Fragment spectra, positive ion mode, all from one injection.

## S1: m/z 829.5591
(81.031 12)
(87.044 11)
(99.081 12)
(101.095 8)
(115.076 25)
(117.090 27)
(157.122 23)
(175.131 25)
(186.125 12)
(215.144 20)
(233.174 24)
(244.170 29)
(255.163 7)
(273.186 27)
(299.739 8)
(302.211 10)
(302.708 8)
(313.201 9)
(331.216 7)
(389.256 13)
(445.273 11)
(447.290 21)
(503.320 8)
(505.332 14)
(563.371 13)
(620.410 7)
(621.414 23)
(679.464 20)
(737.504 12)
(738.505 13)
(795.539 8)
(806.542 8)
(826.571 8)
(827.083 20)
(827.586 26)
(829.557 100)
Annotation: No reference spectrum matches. No formula scored well. Small ions: 157.122 C9H17O2+, 115.076 C6H11O2+, 99.081 C6H11O+, 87.044 C4H7O2+. tR 9.0 min.

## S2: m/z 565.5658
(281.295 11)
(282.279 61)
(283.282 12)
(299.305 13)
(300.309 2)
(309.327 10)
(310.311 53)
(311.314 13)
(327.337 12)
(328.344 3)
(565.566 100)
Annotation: Likely N-[2-(hexadecanoylamino)ethyl]octadecanamide, CCCCCCCCCCCCCCCCCC(=O)NCCNC(=O)CCCCCCCCCCCCCCC or a close isomer (C36H72N2O2, [M+H]+). (p = 0.73). tR 9.0 min.
Peaks: 281.295: C18H37N2+ | 282.279: C18H36NO+ | 299.305: C18H39N2O+ | 309.327: C20H41N2+ | 310.311: C20H40NO+ | 327.337: C20H43N2O+ | 565.566: precursor
Candidates for C36H72N2O2 [M+H]+, with the chance of each: N-[2-(hexadecanoylamino)ethyl]octadecanamide, CCCCCCCCCCCCCCCCCC(=O)NCCNC(=O)CCCCCCCCCCCCCCC: 0.73 | something else: 0.27

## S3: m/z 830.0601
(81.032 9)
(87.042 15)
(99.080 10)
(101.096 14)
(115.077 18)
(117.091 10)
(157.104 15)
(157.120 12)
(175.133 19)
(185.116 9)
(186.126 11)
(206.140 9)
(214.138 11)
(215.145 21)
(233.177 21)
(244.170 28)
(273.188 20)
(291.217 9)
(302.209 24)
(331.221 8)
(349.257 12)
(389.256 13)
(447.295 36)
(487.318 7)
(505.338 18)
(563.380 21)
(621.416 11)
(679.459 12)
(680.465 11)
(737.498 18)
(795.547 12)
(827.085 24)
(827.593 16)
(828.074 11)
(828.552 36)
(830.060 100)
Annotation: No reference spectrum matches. No formula scored well. Small ions: 117.091 C6H13O2+, 101.096 C6H13O+. tR 9.0 min.

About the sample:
Organism: Homo sapiens
Acquired on: maXis
Sample metadata: material: feces
Study: Danone fermentation study
Accession: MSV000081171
